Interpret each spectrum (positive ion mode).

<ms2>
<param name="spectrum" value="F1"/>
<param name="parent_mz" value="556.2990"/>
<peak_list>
<p mass="70.066" intensity="80"/>
<p mass="72.080" intensity="35"/>
<p mass="86.101" intensity="38"/>
<p mass="110.068" intensity="31"/>
<p mass="116.072" intensity="173"/>
<p mass="120.081" intensity="159" label="C8H10N+"/>
<p mass="128.070" intensity="32"/>
<p mass="129.104" intensity="59"/>
<p mass="139.082" intensity="32"/>
<p mass="141.103" intensity="31"/>
<p mass="155.080" intensity="103" label="C5H9N5O+•"/>
<p mass="173.126" intensity="41"/>
<p mass="191.120" intensity="58"/>
<p mass="198.086" intensity="30"/>
<p mass="200.099" intensity="44"/>
<p mass="201.085" intensity="35"/>
<p mass="209.093" intensity="229" label="C10H13N2O3+"/>
<p mass="213.123" intensity="999" label="C10H17N2O3+"/>
<p mass="214.124" intensity="165"/>
<p mass="215.135" intensity="34"/>
<p mass="227.104" intensity="378"/>
<p mass="228.108" intensity="34"/>
<p mass="230.110" intensity="51"/>
<p mass="242.113" intensity="73" label="C10H16N3O4+"/>
<p mass="245.113" intensity="79" label="C10H17N2O5+"/>
<p mass="287.134" intensity="53"/>
<p mass="299.211" intensity="34"/>
<p mass="320.124" intensity="33"/>
<p mass="326.168" intensity="117" label="C10H24N5O7+"/>
<p mass="344.177" intensity="68" label="C10H26N5O8+"/>
<p mass="375.230" intensity="81"/>
<p mass="436.154" intensity="32"/>
<p mass="443.738" intensity="108"/>
<p mass="444.240" intensity="109"/>
<p mass="512.244" intensity="45"/>
<p mass="554.276" intensity="37"/>
</peak_list>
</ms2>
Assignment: Likely formula C25H41N5O9 ([M+H]+, ion C25H42N5O9+). A better scan would help confirm this. Estimated probability 0.88. tR 172 s.
Candidates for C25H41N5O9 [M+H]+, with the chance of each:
CC(=O)NC(C(=O)NC(C(=O)NC(C(=O)N1CCCC1C(=O)N1CCCC1C(=O)O)C(C)C)C(C)O)C(C)O (in silico), p=17%
other, p=83%

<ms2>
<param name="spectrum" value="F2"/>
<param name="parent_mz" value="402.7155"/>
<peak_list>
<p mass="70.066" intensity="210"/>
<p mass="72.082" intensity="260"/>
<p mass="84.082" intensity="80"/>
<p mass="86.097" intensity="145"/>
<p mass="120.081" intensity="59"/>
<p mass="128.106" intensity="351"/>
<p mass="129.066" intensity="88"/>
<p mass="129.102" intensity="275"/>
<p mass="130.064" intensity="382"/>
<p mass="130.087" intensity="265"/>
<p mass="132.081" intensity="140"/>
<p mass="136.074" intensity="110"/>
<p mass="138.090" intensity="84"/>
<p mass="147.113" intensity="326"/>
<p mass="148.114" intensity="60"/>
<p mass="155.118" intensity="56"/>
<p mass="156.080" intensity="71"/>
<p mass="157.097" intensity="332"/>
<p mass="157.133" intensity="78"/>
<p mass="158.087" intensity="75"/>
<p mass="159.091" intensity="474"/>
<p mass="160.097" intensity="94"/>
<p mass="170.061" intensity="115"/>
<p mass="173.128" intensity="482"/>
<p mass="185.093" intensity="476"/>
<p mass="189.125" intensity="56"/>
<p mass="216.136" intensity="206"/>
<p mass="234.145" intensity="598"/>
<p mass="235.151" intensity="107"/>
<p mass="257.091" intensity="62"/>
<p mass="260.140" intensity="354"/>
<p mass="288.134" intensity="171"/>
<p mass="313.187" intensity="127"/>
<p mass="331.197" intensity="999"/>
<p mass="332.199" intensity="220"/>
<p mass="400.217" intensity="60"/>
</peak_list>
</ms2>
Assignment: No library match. No formula scored well. Low-mass fragments fit 173.128 C8H17N2O2+, 160.097 C7H14NO3+, 156.080 C11H10N+, 155.118 C8H15N2O+, 147.113 C6H15N2O2+, 132.081 C9H10N+, 130.064 C9H8N+, 129.102 C6H13N2O+, 129.066 C5H9N2O2+, 120.081 C8H10N+, 86.097 C5H12N+. tR 166 s.

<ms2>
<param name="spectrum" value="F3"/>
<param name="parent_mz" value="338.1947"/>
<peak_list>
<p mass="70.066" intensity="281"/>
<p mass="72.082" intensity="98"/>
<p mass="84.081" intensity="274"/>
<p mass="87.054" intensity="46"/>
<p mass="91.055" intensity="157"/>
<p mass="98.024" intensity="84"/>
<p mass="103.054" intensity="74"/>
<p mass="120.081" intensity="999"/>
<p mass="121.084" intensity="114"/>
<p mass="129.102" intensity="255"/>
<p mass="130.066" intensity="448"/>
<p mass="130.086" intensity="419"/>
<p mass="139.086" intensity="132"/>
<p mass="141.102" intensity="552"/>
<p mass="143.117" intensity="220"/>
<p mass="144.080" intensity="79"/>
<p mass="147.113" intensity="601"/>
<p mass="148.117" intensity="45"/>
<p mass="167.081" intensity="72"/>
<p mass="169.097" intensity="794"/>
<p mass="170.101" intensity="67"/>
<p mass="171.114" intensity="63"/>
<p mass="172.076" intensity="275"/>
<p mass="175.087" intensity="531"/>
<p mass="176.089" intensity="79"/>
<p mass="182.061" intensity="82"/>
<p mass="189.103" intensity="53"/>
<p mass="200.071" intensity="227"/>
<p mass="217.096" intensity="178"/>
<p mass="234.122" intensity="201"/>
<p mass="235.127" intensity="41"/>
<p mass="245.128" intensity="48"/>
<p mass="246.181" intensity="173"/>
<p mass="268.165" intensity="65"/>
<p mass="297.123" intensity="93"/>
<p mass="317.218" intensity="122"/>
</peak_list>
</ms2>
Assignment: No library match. No formula scored well. Low-mass fragments fit 147.113 C6H15N2O2+, 141.102 C7H13N2O+, 139.086 C7H11N2O+, 130.066 C9H8N+, 129.102 C6H13N2O+, 120.081 C8H10N+, 103.054 C8H7+, 98.024 C4H4NO2+, 84.081 C5H10N+. tR 171 s.

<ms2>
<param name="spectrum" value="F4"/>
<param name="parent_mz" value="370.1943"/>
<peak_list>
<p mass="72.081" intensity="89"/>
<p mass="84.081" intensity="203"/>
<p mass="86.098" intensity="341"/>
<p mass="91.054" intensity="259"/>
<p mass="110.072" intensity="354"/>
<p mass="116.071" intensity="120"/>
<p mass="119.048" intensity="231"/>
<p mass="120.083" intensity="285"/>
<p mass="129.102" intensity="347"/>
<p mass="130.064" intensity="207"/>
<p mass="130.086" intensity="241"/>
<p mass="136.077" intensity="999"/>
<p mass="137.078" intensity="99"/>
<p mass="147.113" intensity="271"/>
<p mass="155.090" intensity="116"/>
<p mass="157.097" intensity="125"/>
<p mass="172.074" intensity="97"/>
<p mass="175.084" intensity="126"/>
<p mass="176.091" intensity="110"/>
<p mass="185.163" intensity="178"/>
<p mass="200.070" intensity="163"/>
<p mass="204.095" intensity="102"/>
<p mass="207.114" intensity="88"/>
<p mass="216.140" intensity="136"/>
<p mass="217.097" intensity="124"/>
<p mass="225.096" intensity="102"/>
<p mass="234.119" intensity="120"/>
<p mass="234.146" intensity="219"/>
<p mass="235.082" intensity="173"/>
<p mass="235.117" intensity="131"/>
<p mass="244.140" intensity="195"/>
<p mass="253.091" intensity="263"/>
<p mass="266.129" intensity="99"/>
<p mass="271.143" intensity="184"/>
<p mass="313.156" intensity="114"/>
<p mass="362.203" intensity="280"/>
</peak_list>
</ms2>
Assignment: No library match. No formula scored well. Low-mass fragments fit 157.097 C7H13N2O2+, 147.113 C6H15N2O2+, 116.071 C5H10NO2+, 91.054 C7H7+, 84.081 C5H10N+. tR 167 s.

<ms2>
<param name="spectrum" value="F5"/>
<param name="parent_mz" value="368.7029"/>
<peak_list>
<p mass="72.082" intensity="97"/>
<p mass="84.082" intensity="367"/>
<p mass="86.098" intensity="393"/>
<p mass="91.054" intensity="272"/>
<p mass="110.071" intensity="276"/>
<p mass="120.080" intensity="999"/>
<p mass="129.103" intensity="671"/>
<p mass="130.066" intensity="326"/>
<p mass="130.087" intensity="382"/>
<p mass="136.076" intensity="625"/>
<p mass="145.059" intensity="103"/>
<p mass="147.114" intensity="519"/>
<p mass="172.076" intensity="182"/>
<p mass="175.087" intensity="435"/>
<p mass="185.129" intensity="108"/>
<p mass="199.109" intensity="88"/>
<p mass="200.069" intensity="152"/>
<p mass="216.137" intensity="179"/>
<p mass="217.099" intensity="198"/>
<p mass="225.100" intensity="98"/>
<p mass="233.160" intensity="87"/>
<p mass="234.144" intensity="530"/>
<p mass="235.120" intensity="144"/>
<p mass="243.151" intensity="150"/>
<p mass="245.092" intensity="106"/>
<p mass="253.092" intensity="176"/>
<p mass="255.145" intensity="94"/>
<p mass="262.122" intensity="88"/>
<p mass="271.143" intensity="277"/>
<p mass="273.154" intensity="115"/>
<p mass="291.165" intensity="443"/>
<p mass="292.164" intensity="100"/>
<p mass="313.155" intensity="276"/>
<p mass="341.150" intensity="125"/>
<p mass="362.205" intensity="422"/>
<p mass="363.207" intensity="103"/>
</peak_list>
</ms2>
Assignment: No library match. No formula scored well. Low-mass fragments fit 136.076 C8H10NO+, 130.087 C6H12NO2+, 130.066 C9H8N+, 129.103 C6H13N2O+, 120.080 C8H10N+, 110.071 C5H8N3+, 91.054 C7H7+. tR 167 s.

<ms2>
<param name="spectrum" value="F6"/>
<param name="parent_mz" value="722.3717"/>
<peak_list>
<p mass="70.066" intensity="52" label="C4H8N+"/>
<p mass="126.058" intensity="64"/>
<p mass="141.102" intensity="75" label="C7H13N2O+"/>
<p mass="169.097" intensity="174" label="C8H13N2O2+"/>
<p mass="183.149" intensity="115" label="C10H19N2O+"/>
<p mass="211.142" intensity="288" label="C9H17N5O+•"/>
<p mass="226.119" intensity="278" label="C10H16N3O3+"/>
<p mass="227.121" intensity="45"/>
<p mass="242.112" intensity="88" label="C8H14N6O3+•"/>
<p mass="243.148" intensity="43" label="C13H17N5+•"/>
<p mass="282.134" intensity="43"/>
<p mass="282.182" intensity="72"/>
<p mass="283.130" intensity="159" label="C14H15N6O+"/>
<p mass="299.172" intensity="96" label="C13H23N4O4+"/>
<p mass="309.158" intensity="197"/>
<p mass="327.165" intensity="130"/>
<p mass="339.199" intensity="85" label="C11H27N6O6+"/>
<p mass="379.157" intensity="46" label="C12H23N6O8+"/>
<p mass="384.183" intensity="77"/>
<p mass="392.187" intensity="55"/>
<p mass="395.221" intensity="43" label="C25H31O4+"/>
<p mass="410.201" intensity="122" label="C17H32NO10+"/>
<p mass="422.240" intensity="50"/>
<p mass="423.182" intensity="48" label="C14H27N6O9+"/>
<p mass="428.219" intensity="101"/>
<p mass="440.246" intensity="166" label="C15H34N7O8+"/>
<p mass="441.198" intensity="55" label="C19H29N4O8+"/>
<p mass="446.226" intensity="48"/>
<p mass="497.275" intensity="48"/>
<p mass="506.288" intensity="54"/>
<p mass="541.301" intensity="75"/>
<p mass="559.315" intensity="65"/>
<p mass="591.275" intensity="107" label="C27H39N6O9+ (loss of C6H13NO2)"/>
<p mass="609.288" intensity="408" label="C27H41N6O10+ (loss of C6H11NO)"/>
<p mass="610.296" intensity="117"/>
<p mass="722.372" intensity="999" label="C33H52N7O11+ precursor"/>
</peak_list>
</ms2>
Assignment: Likely formula C33H51N7O11 ([M+H]+, ion C33H52N7O11+). Likely class: Polypeptides. Estimated probability 0.86. tR 173 s.

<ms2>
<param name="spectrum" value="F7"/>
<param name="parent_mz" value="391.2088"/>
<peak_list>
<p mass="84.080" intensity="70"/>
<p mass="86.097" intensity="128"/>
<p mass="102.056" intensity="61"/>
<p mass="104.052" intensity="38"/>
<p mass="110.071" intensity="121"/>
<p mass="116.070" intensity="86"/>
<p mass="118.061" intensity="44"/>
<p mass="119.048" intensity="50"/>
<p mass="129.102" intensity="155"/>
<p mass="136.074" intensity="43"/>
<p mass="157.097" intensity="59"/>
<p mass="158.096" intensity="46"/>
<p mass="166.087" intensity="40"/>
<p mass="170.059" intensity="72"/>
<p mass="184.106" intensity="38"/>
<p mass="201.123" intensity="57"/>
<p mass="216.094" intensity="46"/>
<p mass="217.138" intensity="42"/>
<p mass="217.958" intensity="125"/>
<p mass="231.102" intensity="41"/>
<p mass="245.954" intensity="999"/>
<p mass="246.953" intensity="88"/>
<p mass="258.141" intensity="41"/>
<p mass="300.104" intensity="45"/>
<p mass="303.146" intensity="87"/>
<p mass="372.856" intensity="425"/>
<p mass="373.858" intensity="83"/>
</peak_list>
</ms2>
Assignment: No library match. No formula scored well. Low-mass fragments fit 157.097 C7H13N2O2+, 129.102 C6H13N2O+, 110.071 C5H8N3+, 84.080 C5H10N+. tR 178 s.

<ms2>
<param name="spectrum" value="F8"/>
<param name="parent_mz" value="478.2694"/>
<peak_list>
<p mass="70.066" intensity="587" label="C4H8N+"/>
<p mass="84.045" intensity="308" label="C4H6NO+"/>
<p mass="86.097" intensity="274"/>
<p mass="101.071" intensity="522" label="C4H9N2O+"/>
<p mass="112.086" intensity="150" label="C5H10N3+"/>
<p mass="115.087" intensity="280" label="C5H11N2O+"/>
<p mass="157.098" intensity="999" label="C7H13N2O2+"/>
<p mass="158.094" intensity="317"/>
<p mass="167.082" intensity="139" label="C8H11N2O2+"/>
<p mass="175.119" intensity="736"/>
<p mass="185.092" intensity="430" label="C8H13N2O3+"/>
<p mass="196.143" intensity="228"/>
<p mass="197.128" intensity="519" label="C10H17N2O2+"/>
<p mass="198.087" intensity="154" label="C8H12N3O3+"/>
<p mass="198.126" intensity="242"/>
<p mass="200.140" intensity="211" label="C9H18N3O2+"/>
<p mass="214.155" intensity="334" label="C10H20N3O2+"/>
<p mass="225.125" intensity="321" label="C14H15N3+•"/>
<p mass="226.082" intensity="206" label="C9H12N3O4+"/>
<p mass="226.118" intensity="491" label="C10H16N3O3+"/>
<p mass="228.134" intensity="134" label="C10H18N3O3+"/>
<p mass="242.150" intensity="425" label="C11H20N3O3+"/>
<p mass="243.107" intensity="241"/>
<p mass="271.178" intensity="217"/>
<p mass="288.205" intensity="147"/>
<p mass="294.147" intensity="129"/>
<p mass="295.142" intensity="147"/>
<p mass="313.148" intensity="212"/>
<p mass="353.182" intensity="208"/>
<p mass="377.222" intensity="141" label="C24H29N2O2+ (loss of C4H7NO2)"/>
<p mass="385.219" intensity="290"/>
<p mass="402.245" intensity="347"/>
<p mass="403.250" intensity="137"/>
<p mass="426.239" intensity="224" label="C24H32N3O4+ (loss of C4H4)"/>
<p mass="434.752" intensity="393"/>
<p mass="435.256" intensity="251"/>
</peak_list>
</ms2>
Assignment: Ion formula probably C28H36N3O4+. This ion alone may not settle the call. Estimated probability 0.60. tR 172 s.

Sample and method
Source: Acinonyx jubatus
Acquired on: maXis
Material: feces
Health: healthy
Time: day 12 of diet change
Dataset: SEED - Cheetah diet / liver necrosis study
